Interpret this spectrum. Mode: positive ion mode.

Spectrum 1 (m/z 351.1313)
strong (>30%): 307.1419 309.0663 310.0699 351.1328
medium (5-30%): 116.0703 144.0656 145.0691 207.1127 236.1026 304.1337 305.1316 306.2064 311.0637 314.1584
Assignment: Precursor loses CO2 to 307.1419. Low-mass fragments fit 144.0656 C6H10NO3+, 116.0703 C5H10NO2+. No confident formula. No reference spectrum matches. Observed at 623 s.

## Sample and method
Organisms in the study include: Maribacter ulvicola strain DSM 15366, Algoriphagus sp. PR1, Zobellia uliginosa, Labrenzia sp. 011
Study design: Marine bacteria were cultured in marine broth and extracted by solid-phase extraction with stepwise methanol elution (20, 50, 100%). The data are for metabolite profiling of the extracts, with no defined comparison.
Sample metadata: extract: SPE with methanol steps (20, 50, 100%); medium: marine broth
Dataset: SPE extracts of four marine bacteria cultured in marine broth
Tags: Marine bacteria
Accession: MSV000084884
